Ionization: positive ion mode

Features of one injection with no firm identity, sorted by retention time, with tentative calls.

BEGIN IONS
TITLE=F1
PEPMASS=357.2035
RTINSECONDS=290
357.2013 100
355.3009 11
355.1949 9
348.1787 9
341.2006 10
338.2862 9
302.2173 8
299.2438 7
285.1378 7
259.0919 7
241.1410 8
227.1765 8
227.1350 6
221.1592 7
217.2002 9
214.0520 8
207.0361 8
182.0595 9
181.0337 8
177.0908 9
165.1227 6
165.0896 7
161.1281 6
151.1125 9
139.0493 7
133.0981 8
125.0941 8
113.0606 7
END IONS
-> Ion formula probably C20H30NaO4+. This scan alone may not settle the call.

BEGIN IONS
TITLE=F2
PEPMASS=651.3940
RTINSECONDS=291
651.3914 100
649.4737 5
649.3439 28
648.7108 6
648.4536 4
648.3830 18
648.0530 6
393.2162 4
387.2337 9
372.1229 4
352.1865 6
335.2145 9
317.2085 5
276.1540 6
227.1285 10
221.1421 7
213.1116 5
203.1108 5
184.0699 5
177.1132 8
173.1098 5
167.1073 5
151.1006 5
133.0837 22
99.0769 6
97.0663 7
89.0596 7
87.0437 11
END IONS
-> Ion formula probably C36H59O8S+. This scan alone may not settle the call.

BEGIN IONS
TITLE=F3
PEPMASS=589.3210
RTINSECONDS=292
587.3370 12
572.3159 24
571.3133 77
569.3304 9
554.3044 24
553.3026 72
535.2846 10
416.2412 15
415.2324 64 C21H35O8+
402.2198 24
401.2171 100 C20H33O8+
398.2315 8
397.2260 23
384.2094 13
383.2068 48 C20H31O7+
365.1929 11
245.1397 8
228.1342 14
227.1273 85 C12H19O4+
213.1122 38 C11H17O4+
189.1141 18
177.1149 8
171.1013 23 C9H15O3+
157.0807 8
147.1026 8
133.0846 15 C6H13O3+
125.0952 16 C8H13O+
89.0598 9 C4H9O2+
END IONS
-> Ion formula probably C29H49O12+.

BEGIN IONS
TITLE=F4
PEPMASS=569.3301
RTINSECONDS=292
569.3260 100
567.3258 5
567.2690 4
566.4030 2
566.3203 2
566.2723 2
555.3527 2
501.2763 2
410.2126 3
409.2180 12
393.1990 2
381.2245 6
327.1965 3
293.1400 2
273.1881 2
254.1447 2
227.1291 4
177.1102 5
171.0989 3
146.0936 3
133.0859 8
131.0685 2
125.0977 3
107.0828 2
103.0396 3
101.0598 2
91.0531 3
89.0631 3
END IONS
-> Small ions: 133.0859 C6H13O3+, 101.0598 C5H9O2+. Possible markers: 133.0859 (polyethylene glycol unit). No formula scored well. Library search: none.

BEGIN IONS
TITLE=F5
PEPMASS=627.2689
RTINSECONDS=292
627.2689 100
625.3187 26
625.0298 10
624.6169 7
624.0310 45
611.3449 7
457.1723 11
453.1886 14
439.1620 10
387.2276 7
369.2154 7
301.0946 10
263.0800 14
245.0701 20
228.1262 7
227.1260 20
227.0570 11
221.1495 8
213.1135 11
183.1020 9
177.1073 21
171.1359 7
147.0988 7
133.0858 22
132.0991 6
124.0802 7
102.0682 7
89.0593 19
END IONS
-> Ion formula probably C36H39N2O8+. Another ion of the same compound would help confirm this.

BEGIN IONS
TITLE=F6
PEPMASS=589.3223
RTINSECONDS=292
587.3314 8
573.3181 7
572.3130 26
571.3116 81 C29H47O11+ (loss of H2O)
554.3068 17
553.3021 62
535.2878 14 C29H43O9+ (loss of 3 H2O)
416.2423 14
415.2324 43 C21H35O8+
402.2210 18
401.2169 100 C20H33O8+
398.2247 8
397.2252 19
384.2096 11
383.2066 41 C20H31O7+
365.1963 10 C20H29O6+
245.1374 11 C12H21O5+
228.1339 8
227.1276 67 C12H19O4+
213.1132 33
189.1124 8 C9H17O4+
175.0958 9 C8H15O4+
171.1005 16 C9H15O3+
157.0832 12
139.0767 7
133.0841 7
125.0953 9 C8H13O+
97.1009 7 C7H13+
END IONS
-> Ion formula probably C29H49O12+.

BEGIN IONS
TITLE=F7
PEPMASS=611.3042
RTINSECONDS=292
611.3046 100 C29H48NaO12+ precursor
609.3594 5
609.2852 2
609.0374 2
608.6864 1
593.3366 2
438.2169 3
437.2144 5
424.1949 2
423.1982 11 C20H32NaO8+
349.2016 1
265.1514 1
228.1300 1
227.1257 3 C10H20NaO4+
224.1159 1 C14H17NaO+•
211.0956 2 C11H15O4+
199.1272 1
199.1001 1
197.0800 2 C10H13O4+
191.1279 1 C9H19O4+
189.1127 2
177.1130 2
133.0860 4 C6H13O3+
125.1004 1
115.0745 2 C6H11O2+
103.0792 1
101.0603 1 C5H9O2+
89.0585 2 C4H9O2+
END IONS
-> Ion formula probably C29H48NaO12+.

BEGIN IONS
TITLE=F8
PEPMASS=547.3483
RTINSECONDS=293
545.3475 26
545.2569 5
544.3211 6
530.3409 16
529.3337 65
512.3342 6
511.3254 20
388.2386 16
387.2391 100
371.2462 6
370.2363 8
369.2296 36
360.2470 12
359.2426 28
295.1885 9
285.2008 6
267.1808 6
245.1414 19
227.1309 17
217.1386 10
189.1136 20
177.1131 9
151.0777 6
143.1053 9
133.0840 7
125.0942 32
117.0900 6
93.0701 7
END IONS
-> Composition C28H51O10+; not identified further. This scan alone may not settle the call.

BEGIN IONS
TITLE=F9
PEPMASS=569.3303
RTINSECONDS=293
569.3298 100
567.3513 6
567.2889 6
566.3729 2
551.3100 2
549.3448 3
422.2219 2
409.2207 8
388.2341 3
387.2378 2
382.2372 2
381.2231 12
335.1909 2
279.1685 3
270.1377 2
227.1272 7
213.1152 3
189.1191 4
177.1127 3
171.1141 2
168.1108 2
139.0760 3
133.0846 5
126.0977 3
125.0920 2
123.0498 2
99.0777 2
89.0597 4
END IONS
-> Ion formula probably C30H49O10+. This scan alone may not settle the call.

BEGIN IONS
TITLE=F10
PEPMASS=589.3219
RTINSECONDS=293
587.3582 10
586.3419 7
572.3137 30
571.3123 93
554.3044 15
553.3005 73 C29H45O10+ (loss of 2 H2O)
535.2902 10 C29H43O9+ (loss of 3 H2O)
416.2363 15
415.2311 66 C21H35O8+
403.2285 9
402.2202 25
401.2169 100 C20H33O8+
397.2200 32 C21H33O7+
384.2112 8
383.2057 40 C20H31O7+
365.2056 7
245.1374 19 C12H21O5+
228.1286 15
227.1282 66
213.1098 24
189.1114 16 C9H17O4+
171.0997 11
157.0834 11
133.0835 11
125.0950 12 C8H13O+
111.0796 8 C7H11O+
97.1010 9 C7H13+
89.0593 13 C4H9O2+
END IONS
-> Ion formula probably C29H49O12+.

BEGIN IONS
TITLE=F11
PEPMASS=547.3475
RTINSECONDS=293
545.5683 10
545.3500 40
545.2672 14
530.3347 18
529.3369 52 C28H49O9+ (loss of H2O)
529.2745 8
511.3259 8 C28H47O8+ (loss of 2 H2O)
389.2518 8 C20H37O7+
388.2408 16
387.2368 100 C20H35O7+
371.2317 9
370.2381 10
369.2233 27
360.2452 10
359.2386 25
293.2063 8
245.1374 9 C12H21O5+
217.1426 22 C11H21O4+
189.1114 9 C9H17O4+
177.1117 10 C8H17O4+
171.1034 19
153.0914 12 C9H13O2+
143.1026 10
133.0983 9
125.0964 21 C8H13O+
97.0642 12 C6H9O+
89.0582 14
81.0706 11 C6H9+
END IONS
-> Ion formula probably C28H51O10+.

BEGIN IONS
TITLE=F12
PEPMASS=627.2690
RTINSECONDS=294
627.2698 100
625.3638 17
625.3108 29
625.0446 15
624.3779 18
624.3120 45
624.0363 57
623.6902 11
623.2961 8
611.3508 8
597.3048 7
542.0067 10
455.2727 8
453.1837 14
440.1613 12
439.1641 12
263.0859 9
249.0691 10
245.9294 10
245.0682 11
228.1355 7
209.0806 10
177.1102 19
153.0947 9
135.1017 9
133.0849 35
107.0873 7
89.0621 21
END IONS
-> Ion formula probably C36H39N2O8+. Another ion of the same compound would help confirm this. Some main peaks are unassigned, so the spectrum may be mixed.

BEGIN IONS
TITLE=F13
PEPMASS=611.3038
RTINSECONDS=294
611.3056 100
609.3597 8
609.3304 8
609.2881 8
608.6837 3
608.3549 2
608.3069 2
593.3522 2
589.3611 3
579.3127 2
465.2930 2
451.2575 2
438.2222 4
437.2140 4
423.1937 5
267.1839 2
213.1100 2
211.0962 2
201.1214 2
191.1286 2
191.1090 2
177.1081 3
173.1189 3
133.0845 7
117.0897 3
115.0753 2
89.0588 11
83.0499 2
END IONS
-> Composition C29H48NaO12+; not identified further. This scan alone may not settle the call.

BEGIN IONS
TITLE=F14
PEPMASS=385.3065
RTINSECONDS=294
383.2989 15
383.2068 11
374.1731 8
369.2125 9
368.2993 15
367.2953 100 C21H39N2O3+ (loss of H2O)
353.2189 9
303.1128 8
297.2851 9
267.1163 8
258.1305 13
241.1672 8
223.0203 12
219.0401 10
217.0228 9
211.1308 16
198.1278 8 C14H16N+
192.1110 15
189.1160 12
157.1051 8
149.0985 9
136.0775 8
134.0494 9
131.0804 50 C5H11N2O2+
114.0527 17
109.0955 8
87.0442 10 C4H7O2+
81.0698 10 C6H9+
END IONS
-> Ion formula probably C21H41N2O4+. (p = 0.76)

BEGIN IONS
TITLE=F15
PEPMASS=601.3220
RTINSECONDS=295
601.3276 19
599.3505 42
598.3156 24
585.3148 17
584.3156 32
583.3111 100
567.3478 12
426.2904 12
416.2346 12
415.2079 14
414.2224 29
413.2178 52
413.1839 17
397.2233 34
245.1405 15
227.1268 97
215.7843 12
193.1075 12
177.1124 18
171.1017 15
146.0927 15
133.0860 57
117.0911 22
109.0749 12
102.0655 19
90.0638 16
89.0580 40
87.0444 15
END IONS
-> Ion formula probably C30H49O12+. This scan alone may not settle the call.

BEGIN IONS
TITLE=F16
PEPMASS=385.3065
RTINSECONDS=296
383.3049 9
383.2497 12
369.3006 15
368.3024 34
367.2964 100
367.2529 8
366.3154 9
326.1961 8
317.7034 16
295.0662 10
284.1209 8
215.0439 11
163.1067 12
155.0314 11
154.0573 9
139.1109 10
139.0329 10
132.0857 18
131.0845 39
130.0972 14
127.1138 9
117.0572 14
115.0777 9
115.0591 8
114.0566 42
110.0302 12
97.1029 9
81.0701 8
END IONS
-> Ion formula probably C21H41N2O4+.

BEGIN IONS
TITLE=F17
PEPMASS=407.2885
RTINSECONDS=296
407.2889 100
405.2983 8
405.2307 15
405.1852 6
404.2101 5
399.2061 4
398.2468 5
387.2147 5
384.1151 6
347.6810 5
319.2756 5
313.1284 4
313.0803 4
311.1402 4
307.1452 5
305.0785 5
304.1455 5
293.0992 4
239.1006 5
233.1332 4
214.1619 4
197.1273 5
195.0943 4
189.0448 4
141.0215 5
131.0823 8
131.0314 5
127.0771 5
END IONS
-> Ion formula probably C21H40N2NaO4+. Another ion of the same compound would help confirm this.

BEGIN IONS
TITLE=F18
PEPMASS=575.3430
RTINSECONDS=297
573.3136 16
558.3356 26
557.3313 78 C29H49O10+ (loss of H2O)
540.3229 11
539.3211 55 C29H47O9+ (loss of 2 H2O)
455.2656 7
416.2345 13
415.2327 72 C21H35O8+
399.2362 11 C21H35O7+
397.2233 13
388.2411 27
387.2366 100 C20H35O7+
370.2256 20
369.2261 53 C20H33O6+
246.1410 6
245.1383 37 C12H21O5+
228.1327 16
227.1276 89 C12H19O4+
211.1300 6
189.1105 32
177.1129 13
171.1020 23 C9H15O3+
145.1029 7
143.1062 12 C8H15O2+
133.0853 14 C6H13O3+
125.0961 27 C8H13O+
115.0768 8
89.0595 13 C4H9O2+
END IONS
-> Ion formula probably C29H51O11+.

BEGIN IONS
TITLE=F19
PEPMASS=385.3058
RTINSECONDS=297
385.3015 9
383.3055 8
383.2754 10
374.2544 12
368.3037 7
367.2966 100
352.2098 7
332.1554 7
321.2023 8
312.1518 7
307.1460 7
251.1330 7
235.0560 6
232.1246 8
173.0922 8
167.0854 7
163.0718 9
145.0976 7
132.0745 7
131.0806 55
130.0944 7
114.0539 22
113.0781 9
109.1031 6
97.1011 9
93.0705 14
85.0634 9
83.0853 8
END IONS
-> Ion formula probably C21H41N2O4+.
